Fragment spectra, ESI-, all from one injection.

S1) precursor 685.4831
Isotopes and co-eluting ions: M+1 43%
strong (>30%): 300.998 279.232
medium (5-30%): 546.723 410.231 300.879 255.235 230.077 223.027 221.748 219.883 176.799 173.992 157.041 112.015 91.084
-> Best ion formula, uncertain: C38H70O8P-. Observed at 560 s. Collision energy 40.

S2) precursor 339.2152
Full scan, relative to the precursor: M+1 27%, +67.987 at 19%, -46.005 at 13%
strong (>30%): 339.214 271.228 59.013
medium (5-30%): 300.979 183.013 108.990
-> The ion is C17H32NaO5-. This ion alone may not settle the call. Observed at 548 s. Collision energy 40.

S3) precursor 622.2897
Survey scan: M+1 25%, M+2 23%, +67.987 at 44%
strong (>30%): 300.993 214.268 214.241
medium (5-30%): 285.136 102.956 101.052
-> Best ion formula, uncertain: C27H51ClNNaO9P-. This ion alone may not settle the call. Much of the strong signal is not assigned to this ion. Observed at 555 s. Collision energy 40.

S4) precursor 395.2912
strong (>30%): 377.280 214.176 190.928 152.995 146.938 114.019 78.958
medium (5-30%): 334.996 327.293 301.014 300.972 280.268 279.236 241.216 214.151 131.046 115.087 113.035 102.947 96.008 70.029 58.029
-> Not annotated. The spectrum may be mixed. Observed at 557 s. Collision energy 40.

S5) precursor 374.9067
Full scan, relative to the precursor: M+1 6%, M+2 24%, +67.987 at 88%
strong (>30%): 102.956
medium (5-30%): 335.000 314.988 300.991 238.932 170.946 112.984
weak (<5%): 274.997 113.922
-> Probably not a sample metabolite as such: salt cluster ion, C5H5O10ClNa5-. This scan alone may not settle the call. (p = 0.95). Observed at 549 s. Collision energy 40.

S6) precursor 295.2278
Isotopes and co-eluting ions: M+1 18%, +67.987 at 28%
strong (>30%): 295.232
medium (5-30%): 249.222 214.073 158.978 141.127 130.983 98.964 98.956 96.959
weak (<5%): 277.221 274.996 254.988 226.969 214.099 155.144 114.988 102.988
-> No confident match or formula. Observed at 548 s. Collision energy 40.

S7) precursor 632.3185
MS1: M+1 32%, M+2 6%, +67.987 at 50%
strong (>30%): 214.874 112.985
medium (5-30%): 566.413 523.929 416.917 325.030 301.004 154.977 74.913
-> The ion is C28H52NNaO11P-. This ion alone may not settle the call. Observed at 559 s. Collision energy 40.

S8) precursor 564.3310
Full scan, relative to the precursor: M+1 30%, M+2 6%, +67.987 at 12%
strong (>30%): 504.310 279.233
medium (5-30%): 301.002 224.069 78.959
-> Best ion formula, uncertain: C27H51NO9P-. This ion alone may not settle the call. Observed at 559 s. Collision energy 40.

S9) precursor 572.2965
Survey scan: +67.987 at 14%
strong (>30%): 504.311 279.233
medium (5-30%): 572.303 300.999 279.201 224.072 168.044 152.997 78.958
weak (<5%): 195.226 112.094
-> Best ion formula, uncertain: C26H48NNaO9P-. This ion alone may not settle the call. Observed at 556 s. Collision energy 40.

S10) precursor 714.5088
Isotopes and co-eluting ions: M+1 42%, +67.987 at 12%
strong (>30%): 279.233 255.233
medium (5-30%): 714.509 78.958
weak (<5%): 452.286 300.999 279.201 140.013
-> The ion is C39H73NO8P-. Observed at 560 s. Collision energy 40.

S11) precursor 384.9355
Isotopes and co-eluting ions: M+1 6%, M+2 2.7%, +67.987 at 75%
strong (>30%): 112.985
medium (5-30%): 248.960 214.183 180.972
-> Probably not a sample metabolite as such: salt cluster ion, C6O6F9Na2-. (p = 0.96). Observed at 548 s. Collision energy 40.

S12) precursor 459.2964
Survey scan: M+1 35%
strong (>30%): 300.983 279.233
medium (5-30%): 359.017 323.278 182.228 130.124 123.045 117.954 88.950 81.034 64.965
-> Best ion formula, uncertain: C24H43O8-. This scan alone may not settle the call. Observed at 549 s. Collision energy 40.

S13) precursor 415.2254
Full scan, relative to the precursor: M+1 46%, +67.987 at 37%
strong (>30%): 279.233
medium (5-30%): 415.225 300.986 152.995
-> The ion is C21H36O6P-. This ion alone may not settle the call. Observed at 554 s. Collision energy 40.

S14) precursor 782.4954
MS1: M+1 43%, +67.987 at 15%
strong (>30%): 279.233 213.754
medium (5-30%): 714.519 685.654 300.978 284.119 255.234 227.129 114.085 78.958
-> Best ion formula, uncertain: C42H73NO10P-. This scan alone may not settle the call. Observed at 556 s. Collision energy 40.

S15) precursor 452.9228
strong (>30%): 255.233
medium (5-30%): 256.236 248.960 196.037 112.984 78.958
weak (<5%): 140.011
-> Reads as inorganic or metal-containing ion. This scan alone may not settle the call. (p = 0.78) The spectrum may be mixed. Observed at 559 s. Collision energy 40.

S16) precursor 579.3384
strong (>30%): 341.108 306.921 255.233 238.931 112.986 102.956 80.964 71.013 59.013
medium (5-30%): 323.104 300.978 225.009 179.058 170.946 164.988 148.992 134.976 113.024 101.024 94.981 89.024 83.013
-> Best ion formula, uncertain: C28H51O12-. The spectrum may be mixed. Observed at 548 s. Collision energy 40.

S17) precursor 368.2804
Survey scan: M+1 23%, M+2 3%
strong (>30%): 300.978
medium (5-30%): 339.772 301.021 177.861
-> Best ion formula, uncertain: C21H38NO4-. This ion alone may not settle the call. Much of the strong signal is not assigned to this ion. Observed at 552 s. Collision energy 40.

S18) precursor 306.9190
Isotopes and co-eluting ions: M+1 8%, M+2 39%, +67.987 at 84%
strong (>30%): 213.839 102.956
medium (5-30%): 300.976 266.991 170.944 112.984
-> Reads as inorganic or metal-containing ion. (p = 0.80). Observed at 548 s. Collision energy 40.

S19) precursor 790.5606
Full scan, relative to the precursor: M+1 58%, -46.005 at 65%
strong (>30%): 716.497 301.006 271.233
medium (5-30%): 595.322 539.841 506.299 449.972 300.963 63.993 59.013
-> Best ion formula, uncertain: C42H81NO10P-. Observed at 551 s. Collision energy 40.

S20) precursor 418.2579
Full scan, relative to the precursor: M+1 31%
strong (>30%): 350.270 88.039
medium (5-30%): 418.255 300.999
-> Best ion formula, uncertain: C22H37NNaO5-. This ion alone may not settle the call. Observed at 555 s. Collision energy 40.

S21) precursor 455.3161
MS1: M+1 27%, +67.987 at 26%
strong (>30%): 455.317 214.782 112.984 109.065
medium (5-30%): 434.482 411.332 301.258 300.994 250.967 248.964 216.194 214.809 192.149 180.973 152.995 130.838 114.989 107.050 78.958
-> No confident match or formula. Observed at 557 s. Collision energy 40.

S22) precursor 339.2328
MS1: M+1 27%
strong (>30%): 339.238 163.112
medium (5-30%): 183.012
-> Formula candidates: C23H31O2- (score 0.83, explains 57%). Top candidate: [M-H]- of C23H32O2. Observed at 558 s. Collision energy 40.

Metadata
Organism: Triticum aestivum
Instrument: Thermo Q Exactive HF-X Orbitrap
Run details: strain: Zhoumai 22; extract: 80% methanol; material: grain; method: negative polarity, C18; cultivar: ZM22; sample source: wheat grains
Title: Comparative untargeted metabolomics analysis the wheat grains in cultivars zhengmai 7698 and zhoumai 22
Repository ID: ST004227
